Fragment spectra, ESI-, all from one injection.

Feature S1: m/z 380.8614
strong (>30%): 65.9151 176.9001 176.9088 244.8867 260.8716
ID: Reads as inorganic or metal-containing ion. The spectrum may be mixed. Retention 1.0 min. CE 35.

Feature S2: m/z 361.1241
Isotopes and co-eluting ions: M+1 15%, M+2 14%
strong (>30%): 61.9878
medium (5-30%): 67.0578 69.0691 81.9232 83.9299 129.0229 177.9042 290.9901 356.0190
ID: Candidate ion formulas, none certain: C14H21N2O9- (score 0.14, explains 42%); C18H21N2O4S- (score 0.08, explains 42%). Retention 1.0 min. CE 35.

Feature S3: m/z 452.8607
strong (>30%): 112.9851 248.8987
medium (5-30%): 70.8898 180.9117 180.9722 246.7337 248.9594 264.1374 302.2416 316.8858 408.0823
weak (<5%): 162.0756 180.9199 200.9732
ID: Reads as inorganic or metal-containing ion. The spectrum may be mixed. Retention 1.0 min. CE 35.

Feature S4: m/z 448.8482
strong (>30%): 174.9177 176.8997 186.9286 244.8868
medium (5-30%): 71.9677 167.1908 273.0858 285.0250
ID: Reads as inorganic or metal-containing ion. The spectrum may be mixed. Retention 1.1 min. CE 35.

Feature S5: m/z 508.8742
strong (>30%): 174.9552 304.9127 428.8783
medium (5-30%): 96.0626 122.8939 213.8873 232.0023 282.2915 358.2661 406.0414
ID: Reads as inorganic or metal-containing ion. This scan alone may not settle the call. The spectrum may be mixed. Retention 1.0 min. CE 35.

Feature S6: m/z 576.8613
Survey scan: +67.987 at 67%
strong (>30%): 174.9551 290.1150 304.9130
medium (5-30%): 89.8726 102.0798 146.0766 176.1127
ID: Reads as inorganic or metal-containing ion. This scan alone may not settle the call. Retention 1.1 min. CE 35.

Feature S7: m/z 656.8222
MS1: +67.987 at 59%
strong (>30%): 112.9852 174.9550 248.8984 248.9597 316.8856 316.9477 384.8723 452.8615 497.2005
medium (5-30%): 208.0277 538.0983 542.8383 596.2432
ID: Reads as inorganic or metal-containing ion. Retention 1.0 min. CE 35.

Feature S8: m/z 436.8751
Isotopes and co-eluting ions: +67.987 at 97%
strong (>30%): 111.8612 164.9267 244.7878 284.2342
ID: Reads as inorganic or metal-containing ion. Retention 1.1 min. CE 35.

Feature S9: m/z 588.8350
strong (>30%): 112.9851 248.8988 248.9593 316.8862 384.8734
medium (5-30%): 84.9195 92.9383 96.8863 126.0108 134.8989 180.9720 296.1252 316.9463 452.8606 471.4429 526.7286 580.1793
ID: Reads as inorganic or metal-containing ion. The spectrum may be mixed. Retention 1.1 min. CE 35.

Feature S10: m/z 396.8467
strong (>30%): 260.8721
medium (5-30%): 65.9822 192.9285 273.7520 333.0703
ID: Reads as inorganic or metal-containing ion. The spectrum may be mixed. Retention 1.0 min. CE 35.

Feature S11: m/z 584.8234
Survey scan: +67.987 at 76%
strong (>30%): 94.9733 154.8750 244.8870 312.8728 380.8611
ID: Reads as inorganic or metal-containing ion. Retention 1.1 min. CE 35.

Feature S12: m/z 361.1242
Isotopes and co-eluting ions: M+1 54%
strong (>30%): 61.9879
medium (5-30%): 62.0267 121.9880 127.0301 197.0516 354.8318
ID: No confident match or formula. Retention 1.1 min. CE 35.

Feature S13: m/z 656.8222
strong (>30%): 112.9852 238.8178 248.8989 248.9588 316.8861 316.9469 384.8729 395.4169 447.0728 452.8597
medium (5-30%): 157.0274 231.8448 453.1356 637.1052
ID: Reads as inorganic or metal-containing ion. The spectrum may be mixed. Retention 1.1 min. CE 35.

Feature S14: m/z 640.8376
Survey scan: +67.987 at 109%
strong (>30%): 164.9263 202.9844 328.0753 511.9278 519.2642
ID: Reads as inorganic or metal-containing ion. Retention 1.1 min. CE 35.

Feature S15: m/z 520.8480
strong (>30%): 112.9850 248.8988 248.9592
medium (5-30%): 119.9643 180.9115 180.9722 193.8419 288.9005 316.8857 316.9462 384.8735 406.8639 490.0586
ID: Reads as inorganic or metal-containing ion. The spectrum may be mixed. Retention 1.0 min. CE 35.

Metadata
Organism: Homo sapiens
Mass spectrometer: Obitrap ID-X Tribrid
Study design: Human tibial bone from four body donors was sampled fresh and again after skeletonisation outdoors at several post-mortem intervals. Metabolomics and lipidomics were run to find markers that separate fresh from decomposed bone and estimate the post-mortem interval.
Decomposition stage: Fresh
Clinical group: deceased body donor
Time: 2-10 days (fresh, pre-placement)
Method: HILIC, negative ESI, metabolomics
Material: tibial bone
Title: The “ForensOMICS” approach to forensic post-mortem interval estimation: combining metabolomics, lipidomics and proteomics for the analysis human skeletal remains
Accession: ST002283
